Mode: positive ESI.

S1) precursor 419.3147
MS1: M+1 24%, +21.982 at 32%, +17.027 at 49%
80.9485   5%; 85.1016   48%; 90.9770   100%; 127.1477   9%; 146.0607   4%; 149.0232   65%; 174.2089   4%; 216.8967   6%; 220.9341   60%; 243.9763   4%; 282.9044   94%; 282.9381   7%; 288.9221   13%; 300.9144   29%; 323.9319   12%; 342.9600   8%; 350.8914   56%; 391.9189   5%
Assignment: Ion formula C26H43O4+; adduct and structure open. Much of the strong signal is not assigned to this ion. It comes off at 407 s. Collision energy 25.

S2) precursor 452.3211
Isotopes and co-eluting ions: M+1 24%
82.9449   17%; 85.9141   7%; 89.0601   61% (C4H9O2+); 90.9769   45%; 133.0852   15% (C6H13O3+); 145.1218   76% (C8H17O2+); 155.0703   48% (C8H11O3+); 157.0859   13% (C8H13O3+); 163.1326   100% (C8H19O3+); 173.0805   11% (C8H13O4+); 189.8297   8%; 189.9120   8%; 217.1068   35% (C10H17O5+); 239.1493   23% (C10H23O6+); 255.1588   33%; 273.1693   15%; 316.8676   13%; 317.1954   68%
Assignment: Likely Bis[2-(2-butoxyethoxy)ethyl] hexandioate, CCCCOCCOCCOC(=O)CCCCC(=O)OCCOCCOCCCC or a close isomer (C22H42O8, [M+NH4]+). Estimated probability 0.88. It comes off at 407 s. Collision energy 25.
Candidates for C22H42O8 [M+NH4]+, with the chance of each: Bis[2-(2-butoxyethoxy)ethyl] hexandioate, CCCCOCCOCCOC(=O)CCCCC(=O)OCCOCCOCCCC 0.34; bis[2-(2-butoxyethoxy)ethyl] 2-propylpropanedioate, CCCCOCCOCCOC(=O)C(CCC)C(=O)OCCOCCOCCCC 0.04; bis[2-[2-(2-methylpropoxy)ethoxy]ethyl] hexanedioate, CC(C)COCCOCCOC(=O)CCCCC(=O)OCCOCCOCC(C)C 0.04; bis[2-(2-butoxyethoxy)ethyl] 3-methylpentanedioate, CCCCOCCOCCOC(=O)CC(C)CC(=O)OCCOCCOCCCC 0.03; not listed 0.55

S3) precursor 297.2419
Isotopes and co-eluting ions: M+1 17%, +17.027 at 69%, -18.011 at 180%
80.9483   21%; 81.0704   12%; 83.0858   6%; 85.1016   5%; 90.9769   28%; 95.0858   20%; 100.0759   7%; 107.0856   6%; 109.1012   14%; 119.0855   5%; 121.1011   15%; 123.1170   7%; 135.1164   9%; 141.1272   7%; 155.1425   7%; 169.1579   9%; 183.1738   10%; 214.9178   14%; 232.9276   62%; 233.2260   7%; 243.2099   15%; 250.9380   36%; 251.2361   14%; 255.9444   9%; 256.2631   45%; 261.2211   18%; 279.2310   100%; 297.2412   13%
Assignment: Ion formula C18H33O3+; adduct and structure open. It comes off at 405 s. Collision energy 25.

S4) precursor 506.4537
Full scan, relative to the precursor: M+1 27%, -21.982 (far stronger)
90.9766   6%; 200.2005   67% (C12H26NO+); 220.9326   8%; 250.2524   4% (C17H32N+); 288.9208   6%; 488.4789   5%; 506.4525   100% (C30H61NNaO3+ (precursor))
Assignment: Best ion formula, uncertain: C30H61NNaO3+. Another ion of the same compound would help confirm this. Estimated probability 0.80. It comes off at 405 s. Collision energy 25.

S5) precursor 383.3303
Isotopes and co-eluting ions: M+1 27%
80.9482   2%; 81.0703   6% (C6H9+); 83.0859   1% (C6H11+); 85.1015   1% (C6H13+); 90.9768   4%; 95.0856   4% (C7H11+); 97.1013   2% (C7H13+); 109.1008   4% (C8H13+); 123.1164   2% (C9H15+); 127.1121   1% (C8H15O+); 135.1160   1% (C10H15+); 184.8879   1%; 213.7606   2%; 246.8596   2%; 246.9449   3%; 247.2406   2%; 264.8674   1%; 314.8482   2%; 327.0780   1%; 365.3202   2% (C27H41+ loss of H2O); 383.3301   100% (C27H43O+ (precursor))
Assignment: Ion C27H43O+, likely [M+H]+ of C27H42O; structure open. Estimated probability 0.74. It comes off at 406 s. Collision energy 25.
Candidates for C27H42O [M+H]+, with the chance of each: 3,5-cholestadien-7-one, CC(C)CCCC(C)C1CCC2C3C(=O)C=C4C=CCCC4(C)C3CCC12C 0.15; CC(C)CCCC(C)C1CCC2C3C(C=O)=C4C=CCCC4(C)C3CCC12C 0.09; CC(C)CCCC(C)C1CCC2C3C=CC4=CC(O)C=CC4(C)C3CCC12C 0.08; CC(C)CCCC(C)C1CCC2C3CC(=O)C4=CC=CCC4(C)C3CCC12C 0.04; CC(C)CCCC(C)C1CCC2C3CC=C4C(=O)C=CCC4(C)C3CCC12C 0.03; not listed 0.61

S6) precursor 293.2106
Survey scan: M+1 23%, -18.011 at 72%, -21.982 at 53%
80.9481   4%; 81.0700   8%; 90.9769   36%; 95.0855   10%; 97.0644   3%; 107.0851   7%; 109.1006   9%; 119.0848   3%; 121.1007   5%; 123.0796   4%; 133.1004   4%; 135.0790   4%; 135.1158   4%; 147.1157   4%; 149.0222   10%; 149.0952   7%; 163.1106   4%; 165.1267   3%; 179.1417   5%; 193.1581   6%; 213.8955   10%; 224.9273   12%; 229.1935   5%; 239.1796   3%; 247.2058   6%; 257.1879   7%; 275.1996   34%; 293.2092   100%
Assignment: Precursor loses H2O to 275.1996, CH2O2 to 247.2058. By mass alone: 121.1007 C9H13+, 97.0644 C6H9O+, 95.0855 C7H11+, 81.0700 C6H9+. It comes off at 406 s. Collision energy 25.

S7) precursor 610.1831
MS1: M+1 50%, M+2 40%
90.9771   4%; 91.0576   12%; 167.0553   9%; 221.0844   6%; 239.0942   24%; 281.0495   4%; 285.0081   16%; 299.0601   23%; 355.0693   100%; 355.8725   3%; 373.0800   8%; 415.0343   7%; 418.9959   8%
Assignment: Reads as siloxane background ion. Estimated probability 0.95. It comes off at 406 s. Collision energy 25.

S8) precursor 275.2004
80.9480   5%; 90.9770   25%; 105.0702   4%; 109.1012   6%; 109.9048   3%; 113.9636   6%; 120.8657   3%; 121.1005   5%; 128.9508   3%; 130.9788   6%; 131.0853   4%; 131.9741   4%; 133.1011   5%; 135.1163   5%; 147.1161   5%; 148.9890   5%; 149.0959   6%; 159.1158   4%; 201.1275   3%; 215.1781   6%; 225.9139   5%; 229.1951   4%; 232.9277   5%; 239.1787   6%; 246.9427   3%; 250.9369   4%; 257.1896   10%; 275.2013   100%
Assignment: Ion formula C18H27O2+; adduct and structure open. Another ion of the same compound would help confirm this. The spectrum may be mixed. It comes off at 406 s. Collision energy 25.

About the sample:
Organism or sample type: Homo sapiens
Instrument: ABI Sciex 6600 TripleTOF
This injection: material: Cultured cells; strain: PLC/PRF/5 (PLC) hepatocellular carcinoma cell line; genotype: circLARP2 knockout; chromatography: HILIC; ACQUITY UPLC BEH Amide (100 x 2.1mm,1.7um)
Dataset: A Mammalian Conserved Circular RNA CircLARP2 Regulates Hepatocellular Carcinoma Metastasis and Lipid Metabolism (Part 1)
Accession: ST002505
